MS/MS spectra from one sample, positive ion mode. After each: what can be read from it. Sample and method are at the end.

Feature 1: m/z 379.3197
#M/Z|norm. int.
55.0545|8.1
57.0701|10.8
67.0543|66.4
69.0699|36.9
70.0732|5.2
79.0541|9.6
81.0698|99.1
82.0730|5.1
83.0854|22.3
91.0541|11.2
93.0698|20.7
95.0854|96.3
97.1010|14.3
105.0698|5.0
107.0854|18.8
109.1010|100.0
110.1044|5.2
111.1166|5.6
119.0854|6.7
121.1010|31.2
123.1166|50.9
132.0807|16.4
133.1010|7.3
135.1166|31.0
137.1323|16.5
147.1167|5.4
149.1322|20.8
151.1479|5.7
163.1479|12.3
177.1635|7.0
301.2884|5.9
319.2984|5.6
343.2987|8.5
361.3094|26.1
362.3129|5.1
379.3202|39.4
Tentatively the lipid FA 24:3;O (C24H42O3, [M+H]+). Retention 9.4 min.
Peak formulas, by exact mass: 55.0545 C4H7+; 57.0701 C4H9+; 67.0543 C5H7+; 69.0699 C5H9+; 79.0541 C6H7+; 81.0698 C6H9+; 83.0854 C6H11+; 91.0541 C7H7+; 93.0698 C7H9+; 95.0854 C7H11+; 97.1010 C7H13+; 105.0698 C8H9+; 107.0854 C8H11+; 109.1010 C8H13+; 111.1166 C8H15+; 119.0854 C9H11+; 121.1010 C9H13+; 123.1166 C9H15+; 133.1010 C10H13+; 135.1166 C10H15+; 137.1323 C10H17+; 147.1167 C11H15+; 149.1322 C11H17+; 151.1479 C11H19+; 163.1479 C12H19+; 177.1635 C13H21+; 301.2884 C22H37+; 319.2984 C22H39O+; 343.2987 C24H39O+; 361.3094 C24H41O2+; 379.3202 precursor

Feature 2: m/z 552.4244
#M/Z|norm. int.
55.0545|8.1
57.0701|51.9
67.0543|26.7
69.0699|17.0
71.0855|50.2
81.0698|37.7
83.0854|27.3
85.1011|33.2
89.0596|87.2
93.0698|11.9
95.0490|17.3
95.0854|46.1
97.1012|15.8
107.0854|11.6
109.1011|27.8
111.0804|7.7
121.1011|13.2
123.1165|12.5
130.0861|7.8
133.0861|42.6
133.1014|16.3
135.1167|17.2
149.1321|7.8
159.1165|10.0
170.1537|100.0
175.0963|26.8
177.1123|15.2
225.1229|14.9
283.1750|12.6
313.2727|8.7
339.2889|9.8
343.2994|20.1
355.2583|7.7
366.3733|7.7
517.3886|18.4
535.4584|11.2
Ion formula probably C32H58NO6+. Retention 9.4 min.
Peak formulas, by exact mass: 55.0545 C4H7+; 57.0701 C4H9+; 67.0543 C5H7+; 69.0699 C5H9+; 71.0855 C5H11+; 81.0698 C6H9+; 83.0854 C6H11+; 85.1011 C6H13+; 93.0698 C7H9+; 95.0490 C6H7O+; 95.0854 C7H11+; 97.1012 C7H13+; 107.0854 C8H11+; 109.1011 C8H13+; 111.0804 C7H11O+; 121.1011 C9H13+; 123.1165 C9H15+; 130.0861 C6H12NO2+; 133.1014 C10H13+; 135.1167 C10H15+; 149.1321 C11H17+; 159.1165 C12H15+; 170.1537 C10H20NO+; 175.0963 C8H15O4+; 313.2727 C19H37O3+; 339.2889 C21H39O3+; 343.2994 C24H39O+; 366.3733 C24H48NO+; 517.3886 C32H53O5+

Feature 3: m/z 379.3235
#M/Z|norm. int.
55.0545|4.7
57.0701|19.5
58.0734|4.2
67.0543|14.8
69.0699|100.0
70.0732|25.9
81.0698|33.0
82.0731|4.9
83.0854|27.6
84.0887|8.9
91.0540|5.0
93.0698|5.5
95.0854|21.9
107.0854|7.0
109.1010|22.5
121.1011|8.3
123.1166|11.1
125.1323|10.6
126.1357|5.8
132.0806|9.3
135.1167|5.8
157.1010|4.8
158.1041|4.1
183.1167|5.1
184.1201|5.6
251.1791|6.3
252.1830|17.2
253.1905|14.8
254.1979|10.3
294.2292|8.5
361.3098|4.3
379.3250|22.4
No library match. No formula scored well. By mass alone: 135.1167 C10H15+, 132.0806 C9H10N+, 125.1323 C9H17+, 123.1166 C9H15+, 121.1011 C9H13+, 109.1010 C8H13+, 107.0854 C8H11+, 95.0854 C7H11+, 93.0698 C7H9+, 83.0854 C6H11+, 81.0698 C6H9+, 69.0699 C5H9+, 67.0543 C5H7+, 57.0701 C4H9+. Retention 9.9 min.

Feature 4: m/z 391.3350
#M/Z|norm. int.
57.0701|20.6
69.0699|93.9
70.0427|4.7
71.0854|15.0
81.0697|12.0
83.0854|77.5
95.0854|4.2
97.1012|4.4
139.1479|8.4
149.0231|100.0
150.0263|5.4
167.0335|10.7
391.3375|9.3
Ion formula probably C29H43+. Retention 10.1 min.
Candidates for C29H42 [M+H]+, with the chance of each: 0.10 CCC(C=CC(C)C1CCC2C3=C(CCC21C)C1(C)CC=CC=C1C=C3)C(C)C; 0.90 other
Peak formulas, by exact mass: 57.0701 C4H9+; 69.0699 C5H9+; 71.0854 C5H11+; 81.0697 C6H9+; 83.0854 C6H11+; 95.0854 C7H11+; 97.1012 C7H13+; 139.1479 C10H19+; 391.3375 precursor

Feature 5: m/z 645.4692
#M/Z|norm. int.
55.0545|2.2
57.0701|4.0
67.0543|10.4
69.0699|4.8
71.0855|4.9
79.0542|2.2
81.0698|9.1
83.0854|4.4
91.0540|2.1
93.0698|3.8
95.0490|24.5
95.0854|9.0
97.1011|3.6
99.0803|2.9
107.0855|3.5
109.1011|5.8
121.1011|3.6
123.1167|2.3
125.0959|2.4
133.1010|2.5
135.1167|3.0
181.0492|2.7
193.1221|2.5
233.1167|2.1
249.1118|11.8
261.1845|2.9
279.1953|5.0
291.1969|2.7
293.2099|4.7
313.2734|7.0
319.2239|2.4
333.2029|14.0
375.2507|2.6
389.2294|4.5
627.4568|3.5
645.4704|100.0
C37H66NaO7+; most likely C37H66O7 as [M+Na]+. No structure assigned. Retention 9.4 min.
Peak formulas, by exact mass: 55.0545 C4H7+; 57.0701 C4H9+; 67.0543 C5H7+; 69.0699 C5H9+; 71.0855 C5H11+; 79.0542 C6H7+; 81.0698 C6H9+; 83.0854 C6H11+; 91.0540 C7H7+; 93.0698 C7H9+; 95.0490 C6H7O+; 95.0854 C7H11+; 97.1011 C7H13+; 99.0803 C6H11O+; 107.0855 C8H11+; 109.1011 C8H13+; 121.1011 C9H13+; 123.1167 C9H15+; 125.0959 C8H13O+; 133.1010 C10H13+; 135.1167 C10H15+; 181.0492 C9H9O4+; 193.1221 C12H17O2+; 233.1167 C14H17O3+; 249.1118 C14H17O4+; 261.1845 C17H25O2+; 279.1953 C17H27O3+; 293.2099 C18H29O3+; 313.2734 C19H37O3+; 319.2239 C18H32NaO3+; 333.2029 C18H30NaO4+; 375.2507 C21H36NaO4+; 389.2294 C21H34NaO5+; 627.4568 C37H64NaO6+; 645.4704 precursor

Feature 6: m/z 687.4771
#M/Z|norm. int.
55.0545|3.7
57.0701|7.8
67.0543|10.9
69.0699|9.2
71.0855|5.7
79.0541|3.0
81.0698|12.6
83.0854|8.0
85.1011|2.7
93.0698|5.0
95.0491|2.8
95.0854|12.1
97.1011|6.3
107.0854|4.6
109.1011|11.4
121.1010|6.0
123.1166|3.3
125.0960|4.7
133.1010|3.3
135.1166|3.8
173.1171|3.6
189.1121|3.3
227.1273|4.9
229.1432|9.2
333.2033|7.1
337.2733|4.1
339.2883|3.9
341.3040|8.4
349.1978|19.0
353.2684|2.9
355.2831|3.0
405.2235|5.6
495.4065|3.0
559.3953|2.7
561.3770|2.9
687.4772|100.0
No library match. Tentative formulas, best first: C39H68NaO8+, score 0.09. By mass alone: 173.1171 C9H17O3+, 135.1166 C10H15+, 133.1010 C10H13+, 125.0960 C8H13O+, 123.1166 C9H15+, 121.1010 C9H13+, 109.1011 C8H13+, 107.0854 C8H11+, 97.1011 C7H13+, 95.0854 C7H11+, 95.0491 C6H7O+, 93.0698 C7H9+, 85.1011 C6H13+, 83.0854 C6H11+, 81.0698 C6H9+, 79.0541 C6H7+, 71.0855 C5H11+, 69.0699 C5H9+, 67.0543 C5H7+, 57.0701 C4H9+, 55.0545 C4H7+. Retention 9.5 min.

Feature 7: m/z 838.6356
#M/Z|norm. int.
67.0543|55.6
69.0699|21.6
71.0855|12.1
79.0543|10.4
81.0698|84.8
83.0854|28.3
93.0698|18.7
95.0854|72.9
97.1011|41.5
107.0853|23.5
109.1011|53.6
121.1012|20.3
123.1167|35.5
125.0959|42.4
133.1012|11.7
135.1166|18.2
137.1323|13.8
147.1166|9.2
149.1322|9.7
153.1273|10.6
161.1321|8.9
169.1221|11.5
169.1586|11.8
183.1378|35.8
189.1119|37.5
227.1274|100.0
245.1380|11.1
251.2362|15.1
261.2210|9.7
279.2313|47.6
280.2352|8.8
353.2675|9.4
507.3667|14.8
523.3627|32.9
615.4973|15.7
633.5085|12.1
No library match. No formula scored well. By mass alone: 169.1586 C11H21O+, 169.1221 C10H17O2+, 161.1321 C12H17+, 153.1273 C10H17O+, 149.1322 C11H17+, 147.1166 C11H15+, 137.1323 C10H17+, 135.1166 C10H15+, 133.1012 C10H13+, 125.0959 C8H13O+, 123.1167 C9H15+, 121.1012 C9H13+, 109.1011 C8H13+, 107.0853 C8H11+, 97.1011 C7H13+, 95.0854 C7H11+, 93.0698 C7H9+, 83.0854 C6H11+, 81.0698 C6H9+, 79.0543 C6H7+, 71.0855 C5H11+, 69.0699 C5H9+, 67.0543 C5H7+. Retention 10.1 min.

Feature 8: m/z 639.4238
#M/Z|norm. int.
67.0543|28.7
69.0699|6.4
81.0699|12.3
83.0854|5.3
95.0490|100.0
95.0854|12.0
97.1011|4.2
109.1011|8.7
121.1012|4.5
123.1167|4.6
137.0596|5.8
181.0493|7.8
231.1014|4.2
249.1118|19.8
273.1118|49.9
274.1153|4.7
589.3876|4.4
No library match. Tentative formulas, best first: C39H59O7+, score 0.79. If right, neutral C39H58O7, [M+H]+. Under C39H59O7+: assigned ions: 589.3876 C38H53O5+, 273.1118 C16H17O4+, 249.1118 C14H17O4+, 231.1014 C14H15O3+, 181.0493 C9H9O4+, 137.0596 C8H9O2+, 123.1167 C9H15+, 121.1012 C9H13+, 109.1011 C8H13+, 97.1011 C7H13+, 95.0854 C7H11+, 95.0490 C6H7O+, 83.0854 C6H11+, 81.0699 C6H9+, 69.0699 C5H9+, 67.0543 C5H7+. Retention 10.1 min.

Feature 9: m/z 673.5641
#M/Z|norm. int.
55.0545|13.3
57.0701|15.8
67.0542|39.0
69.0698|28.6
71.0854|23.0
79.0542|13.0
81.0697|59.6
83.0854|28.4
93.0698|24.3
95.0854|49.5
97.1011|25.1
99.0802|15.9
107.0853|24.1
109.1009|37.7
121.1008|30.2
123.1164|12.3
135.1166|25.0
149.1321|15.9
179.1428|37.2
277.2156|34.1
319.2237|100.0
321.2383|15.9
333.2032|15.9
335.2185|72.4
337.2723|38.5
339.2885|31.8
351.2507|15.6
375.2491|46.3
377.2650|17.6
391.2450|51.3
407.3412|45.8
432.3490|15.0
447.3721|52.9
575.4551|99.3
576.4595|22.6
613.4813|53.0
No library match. No formula scored well. By mass alone: 149.1321 C11H17+, 135.1166 C10H15+, 123.1164 C9H15+, 121.1008 C9H13+, 109.1009 C8H13+, 107.0853 C8H11+, 99.0802 C6H11O+, 97.1011 C7H13+, 95.0854 C7H11+, 93.0698 C7H9+, 83.0854 C6H11+, 81.0697 C6H9+, 79.0542 C6H7+, 71.0854 C5H11+, 69.0698 C5H9+, 67.0542 C5H7+, 57.0701 C4H9+, 55.0545 C4H7+. Retention 10.0 min.

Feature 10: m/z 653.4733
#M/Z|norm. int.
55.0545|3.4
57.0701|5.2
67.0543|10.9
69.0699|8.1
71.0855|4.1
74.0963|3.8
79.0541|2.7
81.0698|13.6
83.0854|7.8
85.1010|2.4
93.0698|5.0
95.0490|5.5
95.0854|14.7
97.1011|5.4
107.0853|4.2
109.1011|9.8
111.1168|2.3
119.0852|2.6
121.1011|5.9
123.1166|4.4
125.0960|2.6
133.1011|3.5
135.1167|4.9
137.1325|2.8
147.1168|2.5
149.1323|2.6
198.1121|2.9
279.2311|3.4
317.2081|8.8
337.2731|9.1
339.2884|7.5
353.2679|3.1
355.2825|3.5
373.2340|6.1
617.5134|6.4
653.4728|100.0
Ion formula probably C39H66NaO6+. Retention 9.7 min.
Peak formulas, by exact mass: 55.0545 C4H7+; 57.0701 C4H9+; 67.0543 C5H7+; 69.0699 C5H9+; 71.0855 C5H11+; 79.0541 C6H7+; 81.0698 C6H9+; 83.0854 C6H11+; 85.1010 C6H13+; 93.0698 C7H9+; 95.0490 C6H7O+; 95.0854 C7H11+; 97.1011 C7H13+; 107.0853 C8H11+; 109.1011 C8H13+; 111.1168 C8H15+; 119.0852 C9H11+; 121.1011 C9H13+; 123.1166 C9H15+; 125.0960 C8H13O+; 133.1011 C10H13+; 135.1167 C10H15+; 137.1325 C10H17+; 147.1168 C11H15+; 149.1323 C11H17+; 279.2311 C18H31O2+; 317.2081 C18H30NaO3+; 337.2731 C21H37O3+; 339.2884 C21H39O3+; 353.2679 C21H37O4+; 355.2825 C19H40NaO4+; 373.2340 C21H34NaO4+; 653.4728 precursor

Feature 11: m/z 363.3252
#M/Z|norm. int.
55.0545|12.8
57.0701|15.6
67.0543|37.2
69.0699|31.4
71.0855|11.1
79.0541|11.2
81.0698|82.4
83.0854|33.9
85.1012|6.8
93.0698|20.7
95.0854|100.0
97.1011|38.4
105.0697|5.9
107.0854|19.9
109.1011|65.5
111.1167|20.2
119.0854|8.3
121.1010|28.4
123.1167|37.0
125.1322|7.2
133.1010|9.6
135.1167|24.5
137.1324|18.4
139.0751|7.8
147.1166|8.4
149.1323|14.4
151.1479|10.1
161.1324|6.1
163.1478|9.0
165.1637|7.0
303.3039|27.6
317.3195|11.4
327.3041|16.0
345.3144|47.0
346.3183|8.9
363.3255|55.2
Tentatively the lipid FA 24:2;O (C24H44O3, [M+H-H2O]+). Retention 9.5 min.
Peak formulas, by exact mass: 55.0545 C4H7+; 57.0701 C4H9+; 67.0543 C5H7+; 69.0699 C5H9+; 71.0855 C5H11+; 79.0541 C6H7+; 81.0698 C6H9+; 83.0854 C6H11+; 85.1012 C6H13+; 93.0698 C7H9+; 95.0854 C7H11+; 97.1011 C7H13+; 105.0697 C8H9+; 107.0854 C8H11+; 109.1011 C8H13+; 111.1167 C8H15+; 119.0854 C9H11+; 121.1010 C9H13+; 123.1167 C9H15+; 125.1322 C9H17+; 133.1010 C10H13+; 135.1167 C10H15+; 137.1324 C10H17+; 139.0751 C8H11O2+; 147.1166 C11H15+; 149.1323 C11H17+; 151.1479 C11H19+; 161.1324 C12H17+; 163.1478 C12H19+; 165.1637 C12H21+; 303.3039 C22H39+; 317.3195 C23H41+; 327.3041 C24H39+; 345.3144 C24H41O+; 363.3255 precursor

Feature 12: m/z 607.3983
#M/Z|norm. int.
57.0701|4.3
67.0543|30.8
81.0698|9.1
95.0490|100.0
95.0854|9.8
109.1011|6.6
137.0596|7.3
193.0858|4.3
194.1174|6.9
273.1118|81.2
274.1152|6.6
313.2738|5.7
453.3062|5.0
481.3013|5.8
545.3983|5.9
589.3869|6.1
Ion formula probably C38H55O6+. Retention 9.7 min.
Peak formulas, by exact mass: 57.0701 C4H9+; 67.0543 C5H7+; 81.0698 C6H9+; 95.0490 C6H7O+; 95.0854 C7H11+; 109.1011 C8H13+; 137.0596 C8H9O2+; 193.0858 C11H13O3+; 273.1118 C16H17O4+; 313.2738 C19H37O3+; 545.3983 C37H53O3+; 589.3869 C38H53O5+

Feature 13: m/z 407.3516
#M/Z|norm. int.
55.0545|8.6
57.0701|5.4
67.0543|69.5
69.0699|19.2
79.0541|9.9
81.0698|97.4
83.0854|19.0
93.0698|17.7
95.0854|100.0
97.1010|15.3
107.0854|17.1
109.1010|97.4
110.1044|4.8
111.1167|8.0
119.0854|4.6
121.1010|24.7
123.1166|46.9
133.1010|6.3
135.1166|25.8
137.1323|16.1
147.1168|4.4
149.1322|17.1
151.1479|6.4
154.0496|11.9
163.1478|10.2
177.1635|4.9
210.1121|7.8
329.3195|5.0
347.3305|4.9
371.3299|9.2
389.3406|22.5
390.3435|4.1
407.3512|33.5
The ion is C26H47O3+. Retention 9.7 min.
Peak formulas, by exact mass: 55.0545 C4H7+; 57.0701 C4H9+; 67.0543 C5H7+; 69.0699 C5H9+; 79.0541 C6H7+; 81.0698 C6H9+; 83.0854 C6H11+; 93.0698 C7H9+; 95.0854 C7H11+; 97.1010 C7H13+; 107.0854 C8H11+; 109.1010 C8H13+; 111.1167 C8H15+; 119.0854 C9H11+; 121.1010 C9H13+; 123.1166 C9H15+; 133.1010 C10H13+; 135.1166 C10H15+; 137.1323 C10H17+; 147.1168 C11H15+; 149.1322 C11H17+; 151.1479 C11H19+; 163.1478 C12H19+; 177.1635 C13H21+; 329.3195 C24H41+; 347.3305 C24H43O+; 371.3299 C26H43O+; 389.3406 C26H45O2+; 407.3512 precursor

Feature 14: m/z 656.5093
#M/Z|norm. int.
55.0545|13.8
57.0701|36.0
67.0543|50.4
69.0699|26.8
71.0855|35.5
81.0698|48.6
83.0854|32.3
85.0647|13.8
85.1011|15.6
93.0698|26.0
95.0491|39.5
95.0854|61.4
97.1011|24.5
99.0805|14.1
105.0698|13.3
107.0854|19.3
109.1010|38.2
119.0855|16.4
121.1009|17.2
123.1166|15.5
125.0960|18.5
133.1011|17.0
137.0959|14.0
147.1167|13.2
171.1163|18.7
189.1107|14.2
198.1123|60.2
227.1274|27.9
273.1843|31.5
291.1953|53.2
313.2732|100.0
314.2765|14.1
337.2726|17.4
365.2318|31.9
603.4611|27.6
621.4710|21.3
Ion formula probably C37H70NO8+. Retention 9.4 min.
Peak formulas, by exact mass: 55.0545 C4H7+; 57.0701 C4H9+; 67.0543 C5H7+; 69.0699 C5H9+; 71.0855 C5H11+; 81.0698 C6H9+; 83.0854 C6H11+; 85.0647 C5H9O+; 85.1011 C6H13+; 93.0698 C7H9+; 95.0491 C6H7O+; 95.0854 C7H11+; 97.1011 C7H13+; 99.0805 C6H11O+; 105.0698 C8H9+; 107.0854 C8H11+; 109.1010 C8H13+; 119.0855 C9H11+; 121.1009 C9H13+; 123.1166 C9H15+; 125.0960 C8H13O+; 133.1011 C10H13+; 137.0959 C9H13O+; 147.1167 C11H15+; 171.1163 C13H15+; 198.1123 C10H16NO3+; 227.1274 C12H19O4+; 273.1843 C18H25O2+; 291.1953 C18H27O3+; 313.2732 C19H37O3+; 337.2726 C21H37O3+; 603.4611 C37H63O6+; 621.4710 C37H65O7+

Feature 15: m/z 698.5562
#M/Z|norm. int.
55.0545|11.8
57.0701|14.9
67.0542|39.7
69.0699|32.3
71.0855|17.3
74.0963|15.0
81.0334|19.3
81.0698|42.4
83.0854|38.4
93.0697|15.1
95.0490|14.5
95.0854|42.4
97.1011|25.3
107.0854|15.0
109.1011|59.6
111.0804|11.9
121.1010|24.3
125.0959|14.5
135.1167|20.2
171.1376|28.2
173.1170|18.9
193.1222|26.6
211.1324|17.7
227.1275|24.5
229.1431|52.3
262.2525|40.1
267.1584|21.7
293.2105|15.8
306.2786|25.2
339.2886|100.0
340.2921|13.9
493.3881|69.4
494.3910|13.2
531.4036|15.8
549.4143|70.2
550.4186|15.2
C40H76NO8+; most likely C40H75NO8 as [M+H]+. No structure assigned. This scan alone may not settle the call. Retention 9.6 min.
Peak formulas, by exact mass: 55.0545 C4H7+; 57.0701 C4H9+; 67.0542 C5H7+; 69.0699 C5H9+; 71.0855 C5H11+; 74.0963 C4H12N+; 81.0334 C5H5O+; 81.0698 C6H9+; 83.0854 C6H11+; 93.0697 C7H9+; 95.0490 C6H7O+; 95.0854 C7H11+; 97.1011 C7H13+; 107.0854 C8H11+; 109.1011 C8H13+; 111.0804 C7H11O+; 121.1010 C9H13+; 125.0959 C8H13O+; 135.1167 C10H15+; 171.1376 C10H19O2+; 173.1170 C9H17O3+; 193.1222 C12H17O2+; 211.1324 C12H19O3+; 227.1275 C12H19O4+; 229.1431 C12H21O4+; 262.2525 C18H32N+; 267.1584 C15H23O4+; 293.2105 C18H29O3+; 306.2786 C20H36NO+; 339.2886 C21H39O3+; 493.3881 C30H53O5+

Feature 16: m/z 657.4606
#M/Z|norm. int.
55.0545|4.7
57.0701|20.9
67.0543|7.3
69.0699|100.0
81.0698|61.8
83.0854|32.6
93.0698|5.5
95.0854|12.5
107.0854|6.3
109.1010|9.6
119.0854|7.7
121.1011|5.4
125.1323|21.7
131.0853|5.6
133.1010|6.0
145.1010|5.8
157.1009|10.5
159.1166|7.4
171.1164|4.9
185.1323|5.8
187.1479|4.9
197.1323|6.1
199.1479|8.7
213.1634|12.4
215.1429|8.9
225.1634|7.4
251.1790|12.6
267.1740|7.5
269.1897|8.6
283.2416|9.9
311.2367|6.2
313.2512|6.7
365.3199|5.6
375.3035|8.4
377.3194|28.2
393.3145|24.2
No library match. Tentative formulas, best first: C42H61N2O4+, score 0.13. By mass alone: 159.1166 C12H15+, 157.1009 C12H13+, 145.1010 C11H13+, 133.1010 C10H13+, 131.0853 C10H11+, 125.1323 C9H17+, 121.1011 C9H13+, 119.0854 C9H11+, 109.1010 C8H13+, 107.0854 C8H11+, 95.0854 C7H11+, 93.0698 C7H9+, 83.0854 C6H11+, 81.0698 C6H9+, 69.0699 C5H9+, 67.0543 C5H7+, 57.0701 C4H9+. Retention 10.0 min.

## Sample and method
Study organism: Alternaria
MS platform: Q Exactive
Method: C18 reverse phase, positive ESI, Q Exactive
Time: 3 weeks
Extract: ethyl acetate
Material: fungal culture extract
Study: Chemical and Genetic Fungal Diversity
